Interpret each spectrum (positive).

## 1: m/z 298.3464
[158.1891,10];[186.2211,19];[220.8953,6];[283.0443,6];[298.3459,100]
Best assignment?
Composition C20H44N+; not identified further. Observed at 6.1 min.

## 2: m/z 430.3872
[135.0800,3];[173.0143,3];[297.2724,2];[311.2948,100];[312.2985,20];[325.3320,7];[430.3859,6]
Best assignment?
[M]+ of C25H52NO4; a weak lead is bis(2-hydroxyethyl)-methyl-(2-octadecanoyloxyethyl)azanium, CCCCCCCCCCCCCCCCCC(=O)OCC[N+](C)(CCO)CCO or something close to it. Observed at 6.6 min.
Chance of each structure: 0.62 bis(2-hydroxyethyl)-methyl-(2-octadecanoyloxyethyl)azanium, CCCCCCCCCCCCCCCCCC(=O)OCC[N+](C)(CCO)CCO as [M]+; 0.04 2-(2-prop-2-enoxyethoxy)ethyl octadecanoate, C=CCOCCOCCOC(=O)CCCCCCCCCCCCCCCCC as [M+NH4]+; 0.03 2-[2-[2-(methylamino)ethoxy]ethoxy]ethyl octadecanoate, CCCCCCCCCCCCCCCCCC(=O)OCCOCCOCCNC as [M+H]+; 0.31 other
Annotated peaks: 430.3859 C25H52NO4+ (precursor); 311.2948 C20H39O2+

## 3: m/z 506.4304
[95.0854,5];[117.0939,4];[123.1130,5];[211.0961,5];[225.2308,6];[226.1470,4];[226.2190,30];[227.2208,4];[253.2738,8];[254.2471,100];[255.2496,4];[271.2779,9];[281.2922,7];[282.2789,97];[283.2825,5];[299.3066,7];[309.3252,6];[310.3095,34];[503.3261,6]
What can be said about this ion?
Candidate ion formulas, none certain: C30H56N3O3+ (53% of fragment height). Observed at 9.2 min.

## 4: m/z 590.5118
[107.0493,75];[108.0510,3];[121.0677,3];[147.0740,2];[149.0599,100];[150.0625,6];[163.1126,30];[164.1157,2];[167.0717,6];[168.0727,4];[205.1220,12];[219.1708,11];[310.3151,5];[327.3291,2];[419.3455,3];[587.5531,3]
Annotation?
By mass alone: 107.0493 C7H7O+. Candidate ion formulas, none certain: C37H68NO4+ (41% of fragment height). Observed at 10.1 min.

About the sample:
Instrument: maXis
Sample metadata: method: positive ESI, C18, maXis qTOF; run type: blank
Title: BileAcid - AnimalExtracts 88 positive
Accession: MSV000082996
